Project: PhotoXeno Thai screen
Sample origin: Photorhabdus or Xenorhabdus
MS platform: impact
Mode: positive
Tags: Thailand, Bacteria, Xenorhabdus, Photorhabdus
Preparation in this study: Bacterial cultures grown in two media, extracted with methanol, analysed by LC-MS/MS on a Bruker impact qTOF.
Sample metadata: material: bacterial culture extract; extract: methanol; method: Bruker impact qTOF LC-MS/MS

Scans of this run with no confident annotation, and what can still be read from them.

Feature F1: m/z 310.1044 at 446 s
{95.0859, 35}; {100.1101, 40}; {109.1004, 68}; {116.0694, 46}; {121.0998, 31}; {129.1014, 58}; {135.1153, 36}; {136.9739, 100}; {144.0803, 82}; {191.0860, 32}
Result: By mass alone: 116.0694 C5H10NO2+, 100.1101 C6H14N+, 95.0859 C7H11+.

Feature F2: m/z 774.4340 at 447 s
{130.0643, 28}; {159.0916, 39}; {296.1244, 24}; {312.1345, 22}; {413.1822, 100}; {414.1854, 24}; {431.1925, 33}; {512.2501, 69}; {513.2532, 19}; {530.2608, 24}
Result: C38H60N7O10+; most likely C38H59N7O10 as [M+H]+. No structure assigned. Estimated probability 0.80.
Peaks:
130.0643 = C9H8N+
159.0916 = C10H11N2+
530.2608 = C26H36N5O7+

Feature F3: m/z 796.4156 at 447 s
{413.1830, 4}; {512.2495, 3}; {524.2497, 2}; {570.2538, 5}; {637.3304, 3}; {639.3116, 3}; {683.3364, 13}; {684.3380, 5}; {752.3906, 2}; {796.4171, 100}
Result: C38H59N7NaO10+; most likely C38H59N7O10 as [M+Na]+. No structure assigned. Another ion of the same compound would help confirm this. Estimated probability 0.75.

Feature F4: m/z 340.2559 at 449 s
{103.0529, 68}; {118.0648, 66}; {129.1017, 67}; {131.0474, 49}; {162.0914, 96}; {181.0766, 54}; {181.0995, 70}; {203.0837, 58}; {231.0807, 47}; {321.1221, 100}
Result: Best ion formula, uncertain: C18H34N3O3+. May be an in-source fragment. Some main peaks are unassigned, so the spectrum may be mixed.

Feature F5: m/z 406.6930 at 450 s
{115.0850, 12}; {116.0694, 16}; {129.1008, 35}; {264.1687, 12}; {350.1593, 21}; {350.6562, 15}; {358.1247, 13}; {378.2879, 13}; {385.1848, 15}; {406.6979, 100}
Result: By mass alone: 116.0694 C5H10NO2+, 115.0850 C5H11N2O+.

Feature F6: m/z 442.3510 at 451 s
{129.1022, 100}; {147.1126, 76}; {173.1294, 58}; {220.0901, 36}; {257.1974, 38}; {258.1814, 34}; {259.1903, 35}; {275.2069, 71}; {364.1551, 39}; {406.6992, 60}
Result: Best ion formula, uncertain: C25H48NO5+. This scan alone may not settle the call. Some main peaks are unassigned, so the spectrum may be mixed.

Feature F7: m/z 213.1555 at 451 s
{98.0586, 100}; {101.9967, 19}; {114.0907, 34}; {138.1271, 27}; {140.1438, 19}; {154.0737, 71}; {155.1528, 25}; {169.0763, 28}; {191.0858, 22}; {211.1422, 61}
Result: By mass alone: 140.1438 C9H18N+.

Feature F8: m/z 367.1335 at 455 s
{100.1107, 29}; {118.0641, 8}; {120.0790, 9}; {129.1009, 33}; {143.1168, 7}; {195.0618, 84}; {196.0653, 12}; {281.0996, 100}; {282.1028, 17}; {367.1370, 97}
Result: By mass alone: 100.1107 C6H14N+.

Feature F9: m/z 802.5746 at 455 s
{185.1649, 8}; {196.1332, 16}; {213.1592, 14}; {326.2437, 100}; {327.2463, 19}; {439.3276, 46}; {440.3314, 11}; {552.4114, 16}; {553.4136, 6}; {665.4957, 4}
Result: Best ion formula, uncertain: C43H76N7O7+. Estimated probability 0.70.
Peaks:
185.1649 = C10H21N2O+
196.1332 = C11H18NO2+
213.1592 = C11H21N2O2+

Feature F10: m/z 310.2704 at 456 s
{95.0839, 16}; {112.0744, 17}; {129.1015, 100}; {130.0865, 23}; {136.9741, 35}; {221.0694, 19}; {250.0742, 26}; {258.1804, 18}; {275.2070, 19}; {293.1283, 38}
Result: Not annotated.

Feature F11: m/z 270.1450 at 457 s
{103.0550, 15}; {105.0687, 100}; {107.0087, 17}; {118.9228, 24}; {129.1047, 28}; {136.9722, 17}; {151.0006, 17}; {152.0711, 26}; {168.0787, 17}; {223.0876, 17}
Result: Best ion formula, uncertain: C17H20NO2+. This scan alone may not settle the call. Some main peaks are unassigned, so the spectrum may be mixed.

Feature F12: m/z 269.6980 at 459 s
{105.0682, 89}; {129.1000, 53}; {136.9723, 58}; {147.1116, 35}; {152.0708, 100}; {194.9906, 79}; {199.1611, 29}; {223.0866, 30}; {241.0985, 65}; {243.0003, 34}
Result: Unassigned.

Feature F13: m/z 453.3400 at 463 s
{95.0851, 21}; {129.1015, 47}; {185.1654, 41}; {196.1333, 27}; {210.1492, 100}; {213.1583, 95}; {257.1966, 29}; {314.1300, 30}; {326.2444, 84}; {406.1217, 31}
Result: Best ion formula, uncertain: C24H45N4O4+. The call may need more than this one scan. Estimated probability 0.52.
Possible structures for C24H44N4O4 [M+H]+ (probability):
O=C1CCCCC(=O)NCCCCCCNC(=O)CCCCC(=O)NCCCCCCN1, p=0.17
not listed, p=0.83
Peaks:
95.0851 = C7H11+
185.1654 = C10H21N2O+
196.1333 = C11H18NO2+
210.1492 = C12H20NO2+
213.1583 = C11H21N2O2+
257.1966 = C12H25N4O2+

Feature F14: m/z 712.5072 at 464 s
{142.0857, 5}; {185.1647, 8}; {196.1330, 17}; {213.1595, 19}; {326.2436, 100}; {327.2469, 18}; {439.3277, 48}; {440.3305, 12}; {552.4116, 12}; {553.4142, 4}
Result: [M+H]+ of C39H65N7O5; a weak lead is Rhabdopeptide J, CNC(C(=O)NC(C(=O)N(C)C(C(=O)N(C)C(C(=O)N(C)C(C(=O)NCCc1c[nH]c2ccccc12)C(C)C)C(C)C)C(C)C)C(C)C)C(C)C or something close to it. Estimated probability 0.51.
Possible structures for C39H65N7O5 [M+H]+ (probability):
Rhabdopeptide J, CNC(C(=O)NC(C(=O)N(C)C(C(=O)N(C)C(C(=O)N(C)C(C(=O)NCCc1c[nH]c2ccccc12)C(C)C)C(C)C)C(C)C)C(C)C)C(C)C, p=0.37
CC(C)C(N)C(=O)N(C)C(C(=O)N(C)C(C(=O)N(C)C(C(=O)N(C)C(C(=O)NCCc1c[nH]c2ccccc12)C(C)C)C(C)C)C(C)C)C(C)C (in silico), p=0.03
not listed, p=0.60
Peaks:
142.0857 = C7H12NO2+
185.1647 = C10H21N2O+
196.1330 = C11H18NO2+
213.1595 = C11H21N2O2+

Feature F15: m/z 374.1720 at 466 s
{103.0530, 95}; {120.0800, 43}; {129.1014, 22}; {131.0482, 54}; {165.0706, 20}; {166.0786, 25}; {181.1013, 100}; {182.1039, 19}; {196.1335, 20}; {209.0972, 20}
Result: Formula candidates: C16H28N3O5S+, score 0.43; C19H24N3O5+, score 0.17.

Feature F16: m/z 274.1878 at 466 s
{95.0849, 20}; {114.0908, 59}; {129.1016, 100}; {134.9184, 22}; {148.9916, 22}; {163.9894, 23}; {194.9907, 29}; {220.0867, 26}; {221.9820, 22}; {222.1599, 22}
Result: Unknown.

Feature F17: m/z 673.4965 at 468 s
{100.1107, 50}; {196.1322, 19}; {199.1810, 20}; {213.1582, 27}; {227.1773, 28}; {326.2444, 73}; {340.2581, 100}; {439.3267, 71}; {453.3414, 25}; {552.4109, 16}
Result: C37H65N6O5+; most likely C37H64N6O5 as [M+H]+. No structure assigned. Estimated probability 0.79.
Possible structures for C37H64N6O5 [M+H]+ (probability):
CNC(C(=O)NC(C(=O)N(C)C(C(=O)N(C)C(C(=O)N(C)C(C(=O)NCCc1ccccc1)C(C)C)C(C)C)C(C)C)C(C)C)C(C)C, p=0.14
CC(C)C(NC(=O)C(C(C)C)N(C)C)C(=O)N(C)C(C(=O)NC(C(=O)N(C)C(C(=O)NCCc1ccccc1)C(C)C)C(C)C)C(C)C (in silico), p=0.04
not listed, p=0.82
Peaks:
100.1107 = C6H14N+
196.1322 = C11H18NO2+
199.1810 = C11H23N2O+
213.1582 = C11H21N2O2+
227.1773 = C17H23+

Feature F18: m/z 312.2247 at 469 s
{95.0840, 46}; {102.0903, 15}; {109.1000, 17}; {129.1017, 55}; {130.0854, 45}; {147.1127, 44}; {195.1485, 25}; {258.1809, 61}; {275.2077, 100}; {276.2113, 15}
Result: Not annotated.

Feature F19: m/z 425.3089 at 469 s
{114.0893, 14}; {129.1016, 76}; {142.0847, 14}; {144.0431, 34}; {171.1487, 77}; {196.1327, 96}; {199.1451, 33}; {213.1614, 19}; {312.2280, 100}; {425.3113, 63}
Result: Formula candidates: C22H41N4O4+, score 0.08.

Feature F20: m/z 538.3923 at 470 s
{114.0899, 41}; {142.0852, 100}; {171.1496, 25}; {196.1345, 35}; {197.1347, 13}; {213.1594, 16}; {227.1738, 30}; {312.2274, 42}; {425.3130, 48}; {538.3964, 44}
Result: Best ion formula, uncertain: C28H52N5O5+. Estimated probability 0.61.
Peaks:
114.0899 = C6H12NO+
142.0852 = C7H12NO2+
171.1496 = C9H19N2O+
213.1594 = C11H21N2O2+
227.1738 = C12H23N2O2+
312.2274 = C16H30N3O3+
538.3964 = precursor

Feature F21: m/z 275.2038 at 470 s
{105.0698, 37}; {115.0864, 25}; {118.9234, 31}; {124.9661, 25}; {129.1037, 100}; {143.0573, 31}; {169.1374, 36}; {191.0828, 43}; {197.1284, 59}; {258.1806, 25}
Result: Unassigned.

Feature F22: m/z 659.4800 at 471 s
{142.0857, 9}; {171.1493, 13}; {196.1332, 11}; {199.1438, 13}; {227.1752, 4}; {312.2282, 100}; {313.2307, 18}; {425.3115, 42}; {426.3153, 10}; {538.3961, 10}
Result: [M+H]+ of C36H62N6O5; a weak lead is Rhabdopeptide L, CNC(C(=O)NC(C(=O)NC(C(=O)N(C)C(C(=O)N(C)C(C(=O)NCCc1ccccc1)C(C)C)C(C)C)C(C)C)C(C)C)C(C)C or something close to it. Estimated probability 0.52.
Possible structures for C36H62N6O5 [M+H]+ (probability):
CC(C)C(N)C(=O)NC(C(=O)N(C)C(C(=O)N(C)C(C(=O)N(C)C(C(=O)NCCc1ccccc1)C(C)C)C(C)C)C(C)C)C(C)C (in silico), p=0.08
Rhabdopeptide L, CNC(C(=O)NC(C(=O)NC(C(=O)N(C)C(C(=O)N(C)C(C(=O)NCCc1ccccc1)C(C)C)C(C)C)C(C)C)C(C)C)C(C)C, p=0.05
not listed, p=0.87
Peaks:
142.0857 = C7H12NO2+
171.1493 = C9H19N2O+
196.1332 = C11H18NO2+
199.1438 = C10H19N2O2+
227.1752 = C12H23N2O2+

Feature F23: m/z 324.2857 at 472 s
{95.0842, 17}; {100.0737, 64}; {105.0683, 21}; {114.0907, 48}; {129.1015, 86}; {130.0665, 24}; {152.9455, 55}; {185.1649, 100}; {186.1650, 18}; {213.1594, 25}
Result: Unassigned.

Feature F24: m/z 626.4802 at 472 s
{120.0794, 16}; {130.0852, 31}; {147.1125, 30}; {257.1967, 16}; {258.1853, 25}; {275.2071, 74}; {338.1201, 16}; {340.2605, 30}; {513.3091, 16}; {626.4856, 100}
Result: Best ion formula, uncertain: C33H64N5O6+. This scan alone may not settle the call. Estimated probability 0.67.
Peaks:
120.0794 = C8H10N+
130.0852 = C6H12NO2+
147.1125 = C6H15N2O2+
258.1853 = C17H24NO+
626.4856 = precursor

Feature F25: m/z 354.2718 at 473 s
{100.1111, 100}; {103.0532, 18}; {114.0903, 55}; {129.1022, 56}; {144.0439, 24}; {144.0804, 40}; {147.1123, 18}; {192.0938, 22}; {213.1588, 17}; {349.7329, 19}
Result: Formula candidates: C19H36N3O3+, score 0.22. By mass alone: 100.1111 C6H14N+.

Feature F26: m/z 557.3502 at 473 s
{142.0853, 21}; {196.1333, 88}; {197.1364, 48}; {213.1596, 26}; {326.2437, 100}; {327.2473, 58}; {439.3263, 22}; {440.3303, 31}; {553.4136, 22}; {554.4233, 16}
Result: Best ion formula, uncertain: C27H49N4O8+. This scan alone may not settle the call. Estimated probability 0.71.
Peaks:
142.0853 = C7H12NO2+
196.1333 = C11H18NO2+
197.1364 = C9H17N4O+
213.1596 = C11H21N2O2+
326.2437 = C17H32N3O3+
327.2473 = C19H35O4+

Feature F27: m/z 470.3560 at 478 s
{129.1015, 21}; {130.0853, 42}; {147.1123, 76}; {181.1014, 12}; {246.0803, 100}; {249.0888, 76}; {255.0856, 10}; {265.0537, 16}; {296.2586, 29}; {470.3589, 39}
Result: C25H48N3O5+; most likely C25H47N3O5 as [M+H]+. No structure assigned.

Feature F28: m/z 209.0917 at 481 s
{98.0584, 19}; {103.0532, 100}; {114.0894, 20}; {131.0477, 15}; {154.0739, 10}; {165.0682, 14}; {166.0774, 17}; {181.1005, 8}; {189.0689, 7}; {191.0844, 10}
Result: Formula candidates: C10H13N2O3+, score 0.86. If right, neutral C10H12N2O3, [M+H]+. If C10H13N2O3+: fragment formulas: 131.0477 C9H7O+, 103.0532 C8H7+, 98.0584 C5H8NO+.

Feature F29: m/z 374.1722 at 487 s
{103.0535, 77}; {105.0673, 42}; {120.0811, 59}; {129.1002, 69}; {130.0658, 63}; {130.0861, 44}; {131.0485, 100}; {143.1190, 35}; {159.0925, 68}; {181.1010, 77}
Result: Formula candidates: C16H28N3O5S+, score 0.09.

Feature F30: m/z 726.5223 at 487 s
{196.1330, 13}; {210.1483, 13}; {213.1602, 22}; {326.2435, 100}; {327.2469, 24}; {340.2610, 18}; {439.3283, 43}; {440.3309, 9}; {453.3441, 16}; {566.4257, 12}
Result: C40H68N7O5+; most likely C40H67N7O5 as [M+H]+. No structure assigned. Estimated probability 0.73.
Peaks:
196.1330 = C11H18NO2+
210.1483 = C12H20NO2+

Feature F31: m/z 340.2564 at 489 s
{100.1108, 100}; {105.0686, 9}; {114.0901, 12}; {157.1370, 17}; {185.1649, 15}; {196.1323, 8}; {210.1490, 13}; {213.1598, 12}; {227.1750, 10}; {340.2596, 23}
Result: Formula candidates: C18H34N3O3+, score 0.24. By mass alone: 100.1108 C6H14N+.

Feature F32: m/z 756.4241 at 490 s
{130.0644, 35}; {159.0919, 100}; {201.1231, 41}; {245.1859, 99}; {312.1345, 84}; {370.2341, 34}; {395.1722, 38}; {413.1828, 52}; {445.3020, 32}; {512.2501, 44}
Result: [M+H]+ of C38H57N7O9; a weak lead is CCC(C)C1NC(=O)C(C(C)C)NC(=O)C(C(C)O)NC(=O)C(Cc2c[nH]c3ccccc23)NC(=O)C(NC(C)=O)C(C)OC(=O)C(CC(C)C)NC1=O or something close to it. Estimated probability 0.52.
Possible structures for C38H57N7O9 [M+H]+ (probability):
CCC(C)C1NC(=O)C(C(C)C)NC(=O)C(C(C)O)NC(=O)C(Cc2c[nH]c3ccccc23)NC(=O)C(NC(C)=O)C(C)OC(=O)C(CC(C)C)NC1=O, p=0.38
not listed, p=0.62
Peaks:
130.0644 = C9H8N+
159.0919 = C10H11N2+
201.1231 = C9H17N2O3+
512.2501 = C26H34N5O6+

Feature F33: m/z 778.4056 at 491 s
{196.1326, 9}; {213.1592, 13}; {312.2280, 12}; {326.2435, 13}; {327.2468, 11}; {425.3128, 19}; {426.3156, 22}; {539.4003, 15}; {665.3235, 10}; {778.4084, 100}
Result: [M+Na]+ of C38H57N7O9; a weak lead is CCC(C)C1NC(=O)C(C(C)C)NC(=O)C(C(C)O)NC(=O)C(Cc2c[nH]c3ccccc23)NC(=O)C(NC(C)=O)C(C)OC(=O)C(CC(C)C)NC1=O or something close to it. Another ion of the same compound would help confirm this. Estimated probability 0.51.
Peaks:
196.1326 = C11H18NO2+
778.4084 = precursor

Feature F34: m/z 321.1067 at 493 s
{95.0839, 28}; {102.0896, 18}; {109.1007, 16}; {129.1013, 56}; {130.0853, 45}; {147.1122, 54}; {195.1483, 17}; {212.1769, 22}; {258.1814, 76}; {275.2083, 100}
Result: No confident match or formula.
